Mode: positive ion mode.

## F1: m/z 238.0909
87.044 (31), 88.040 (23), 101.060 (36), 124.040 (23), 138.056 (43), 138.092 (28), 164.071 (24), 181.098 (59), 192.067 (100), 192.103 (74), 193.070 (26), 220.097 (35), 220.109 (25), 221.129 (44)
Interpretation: Tentatively Formylkynurenine, NC(CC(=O)c1ccccc1NC=O)C(=O)O or a related isomer (C11H12N2O4, [M+H]+). What was isolated is the M+1 isotope of that ion. (p = 0.57). CE 30.

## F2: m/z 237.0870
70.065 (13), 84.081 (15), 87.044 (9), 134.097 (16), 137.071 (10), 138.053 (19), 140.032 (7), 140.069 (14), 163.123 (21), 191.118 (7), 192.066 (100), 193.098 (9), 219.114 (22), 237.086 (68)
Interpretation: Tentatively Formylkynurenine, NC(CC(=O)c1ccccc1NC=O)C(=O)O or a related isomer (C11H12N2O4, [M+H]+). A better scan would help confirm this. (p = 0.56). CE 30.
Assigned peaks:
  237.086 = C11H13N2O4+ precursor
  193.098 = C10H13N2O2+ (CO2 lost)
  192.066 = C10H10NO3+ (CH3NO lost)
  137.071 = C7H9N2O+
  134.097 = C9H12N+
  87.044 = C4H7O2+
  84.081 = C5H10N+
  70.065 = C4H8N+
Structure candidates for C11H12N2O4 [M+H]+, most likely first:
  Formylkynurenine, NC(CC(=O)c1ccccc1NC=O)C(=O)O (0.17)
  other (0.83)

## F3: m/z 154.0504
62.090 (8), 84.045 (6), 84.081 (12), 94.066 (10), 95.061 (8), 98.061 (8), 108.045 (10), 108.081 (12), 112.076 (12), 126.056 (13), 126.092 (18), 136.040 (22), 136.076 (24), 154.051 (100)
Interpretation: Ion C7H8NO3+, likely [M+H]+ of C7H7NO3; structure open. CE 40.

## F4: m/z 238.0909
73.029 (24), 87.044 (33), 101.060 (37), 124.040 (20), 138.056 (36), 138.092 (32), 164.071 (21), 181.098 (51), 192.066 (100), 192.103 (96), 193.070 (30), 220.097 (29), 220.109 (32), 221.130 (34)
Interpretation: Tentatively Formylkynurenine, NC(CC(=O)c1ccccc1NC=O)C(=O)O or a related isomer (C11H12N2O4, [M+H]+). What was isolated is the M+1 isotope of that ion. (p = 0.58). CE 30.

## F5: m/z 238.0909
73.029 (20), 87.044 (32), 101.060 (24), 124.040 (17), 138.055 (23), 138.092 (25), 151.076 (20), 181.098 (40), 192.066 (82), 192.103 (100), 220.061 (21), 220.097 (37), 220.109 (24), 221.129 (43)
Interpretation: Ion formula probably C11H13N2O4+. What was isolated is the M+1 isotope of that ion. (p = 0.79). CE 30.

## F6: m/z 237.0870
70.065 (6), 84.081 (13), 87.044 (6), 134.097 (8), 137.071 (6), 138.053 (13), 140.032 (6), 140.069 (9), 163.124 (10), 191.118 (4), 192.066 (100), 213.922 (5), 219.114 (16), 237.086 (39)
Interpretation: Tentatively Formylkynurenine, NC(CC(=O)c1ccccc1NC=O)C(=O)O or a related isomer (C11H12N2O4, [M+H]+). A better scan would help confirm this. (p = 0.62). CE 30.
Assigned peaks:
  237.086 = C11H13N2O4+ precursor
  192.066 = C10H10NO3+ (CH3NO lost)
  137.071 = C7H9N2O+
  134.097 = C9H12N+
  87.044 = C4H7O2+
  84.081 = C5H10N+
  70.065 = C4H8N+
Structure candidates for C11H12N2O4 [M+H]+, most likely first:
  Formylkynurenine, NC(CC(=O)c1ccccc1NC=O)C(=O)O (0.17)
  other (0.83)

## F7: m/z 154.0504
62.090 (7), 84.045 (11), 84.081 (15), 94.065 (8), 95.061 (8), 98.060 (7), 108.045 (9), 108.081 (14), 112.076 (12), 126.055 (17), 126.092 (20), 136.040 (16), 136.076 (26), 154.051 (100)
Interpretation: Ion C7H8NO3+, likely [M+H]+ of C7H7NO3; structure open. CE 40.

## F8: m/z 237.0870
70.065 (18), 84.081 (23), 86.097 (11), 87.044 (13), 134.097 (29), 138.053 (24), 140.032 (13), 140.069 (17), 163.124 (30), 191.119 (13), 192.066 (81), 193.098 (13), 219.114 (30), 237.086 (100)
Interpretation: Tentatively Formylkynurenine, NC(CC(=O)c1ccccc1NC=O)C(=O)O or a related isomer (C11H12N2O4, [M+H]+). A better scan would help confirm this. (p = 0.57). CE 30.
Assigned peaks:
  237.086 = C11H13N2O4+ precursor
  193.098 = C10H13N2O2+ (CO2 lost)
  192.066 = C10H10NO3+ (CH3NO lost)
  134.097 = C9H12N+
  87.044 = C4H7O2+
  84.081 = C5H10N+
  70.065 = C4H8N+
Structure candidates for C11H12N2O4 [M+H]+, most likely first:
  Formylkynurenine, NC(CC(=O)c1ccccc1NC=O)C(=O)O (0.17)
  other (0.83)

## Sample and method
MS platform: Thermo Orbitrap Exploris 480
Preparation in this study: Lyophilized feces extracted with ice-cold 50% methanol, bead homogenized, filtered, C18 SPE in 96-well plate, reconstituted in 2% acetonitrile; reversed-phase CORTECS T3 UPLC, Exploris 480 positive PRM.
Clinical group: healthy control
Extract: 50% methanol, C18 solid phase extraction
Material: feces
Sample: sample source: Fecal sample; chromatography: Reversed phase; CORTECS UPLC T3 (50 x 2.1mm, 1.6um)
Title: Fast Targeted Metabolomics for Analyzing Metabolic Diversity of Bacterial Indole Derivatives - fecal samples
